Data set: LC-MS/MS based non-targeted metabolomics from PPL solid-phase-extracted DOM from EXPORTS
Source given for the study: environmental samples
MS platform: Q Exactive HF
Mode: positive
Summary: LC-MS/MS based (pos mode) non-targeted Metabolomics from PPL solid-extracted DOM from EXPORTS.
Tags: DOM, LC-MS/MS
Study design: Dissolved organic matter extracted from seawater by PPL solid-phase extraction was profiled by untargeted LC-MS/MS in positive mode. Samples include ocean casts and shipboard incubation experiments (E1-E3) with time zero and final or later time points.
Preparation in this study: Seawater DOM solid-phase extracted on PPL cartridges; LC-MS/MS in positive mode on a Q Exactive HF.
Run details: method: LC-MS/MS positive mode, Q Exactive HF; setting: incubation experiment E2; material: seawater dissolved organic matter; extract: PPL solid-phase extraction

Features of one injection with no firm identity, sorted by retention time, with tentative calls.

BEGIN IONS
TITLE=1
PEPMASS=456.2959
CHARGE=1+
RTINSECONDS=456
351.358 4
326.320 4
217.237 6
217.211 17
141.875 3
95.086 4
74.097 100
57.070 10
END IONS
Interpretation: Ion formula probably C24H42NO7+. This ion alone may not settle the call.
Peak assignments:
- 74.097 C4H12N+
- 57.070 C4H9+

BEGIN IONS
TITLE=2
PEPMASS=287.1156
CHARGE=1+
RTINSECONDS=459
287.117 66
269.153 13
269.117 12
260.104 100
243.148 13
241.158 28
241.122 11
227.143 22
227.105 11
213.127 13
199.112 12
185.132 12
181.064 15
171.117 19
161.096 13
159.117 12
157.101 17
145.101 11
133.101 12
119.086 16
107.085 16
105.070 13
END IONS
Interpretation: Ion C17H16N2NaO+, likely [M+Na]+ of C17H16N2O; structure open. This ion alone may not settle the call.
Peak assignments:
- 287.117 C17H16N2NaO+ (precursor)
- 260.104 C16H15NNaO+ (loss of HCN)
- 199.112 C14H15O+ (loss of C3HN2Na)
- 171.117 C13H15+
- 161.096 C11H13O+
- 157.101 C12H13+
- 145.101 C11H13+
- 133.101 C10H13+
- 119.086 C9H11+
- 107.085 C8H11+
- 105.070 C8H9+

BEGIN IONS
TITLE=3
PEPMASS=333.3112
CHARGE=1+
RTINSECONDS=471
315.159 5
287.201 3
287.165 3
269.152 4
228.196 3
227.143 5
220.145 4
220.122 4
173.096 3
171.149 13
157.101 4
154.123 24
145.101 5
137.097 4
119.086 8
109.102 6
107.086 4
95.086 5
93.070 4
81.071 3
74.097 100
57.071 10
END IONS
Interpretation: By mass alone: 119.086 C9H11+, 109.102 C8H13+, 74.097 C4H12N+. Formula candidates: C18H41N2O3+ 0.44. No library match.

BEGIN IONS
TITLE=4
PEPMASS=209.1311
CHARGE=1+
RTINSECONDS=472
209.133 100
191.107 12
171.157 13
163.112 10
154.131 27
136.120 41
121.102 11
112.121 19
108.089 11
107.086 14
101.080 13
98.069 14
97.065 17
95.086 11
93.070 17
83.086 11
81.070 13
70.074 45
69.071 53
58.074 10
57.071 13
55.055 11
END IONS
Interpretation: By mass alone: 121.102 C9H13+, 107.086 C8H11+, 95.086 C7H11+, 93.070 C7H9+, 83.086 C6H11+, 81.070 C6H9+, 69.071 C5H9+. No confident formula. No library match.

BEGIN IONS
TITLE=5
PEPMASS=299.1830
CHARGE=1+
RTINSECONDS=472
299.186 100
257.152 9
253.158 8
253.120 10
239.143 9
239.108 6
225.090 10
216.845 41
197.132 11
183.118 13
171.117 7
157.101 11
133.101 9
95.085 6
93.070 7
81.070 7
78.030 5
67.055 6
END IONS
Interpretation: By mass alone: 157.101 C12H13+, 95.085 C7H11+, 93.070 C7H9+, 81.070 C6H9+, 67.055 C5H7+. No confident formula. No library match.

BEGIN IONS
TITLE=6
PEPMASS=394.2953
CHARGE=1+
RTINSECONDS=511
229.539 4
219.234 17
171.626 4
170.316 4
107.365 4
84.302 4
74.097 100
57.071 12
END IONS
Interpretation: The ion is C23H40NO4+.
Peak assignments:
- 74.097 C4H12N+
- 57.071 C4H9+

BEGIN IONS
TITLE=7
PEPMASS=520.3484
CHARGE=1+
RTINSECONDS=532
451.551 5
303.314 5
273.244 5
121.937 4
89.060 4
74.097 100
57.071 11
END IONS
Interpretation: Ion formula probably C26H50NO9+.
Peak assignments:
- 273.244 C16H33O3+
- 57.071 C4H9+

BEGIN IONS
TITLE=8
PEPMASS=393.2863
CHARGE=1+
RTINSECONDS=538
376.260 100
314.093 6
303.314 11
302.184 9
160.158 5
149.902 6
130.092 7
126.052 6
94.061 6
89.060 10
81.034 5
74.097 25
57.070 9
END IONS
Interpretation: Ion formula probably C21H37N4O3+.
Peak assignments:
- 376.260 C21H34N3O3+ (loss of NH3)
- 81.034 C5H5O+
- 74.097 C4H12N+
- 57.070 C4H9+
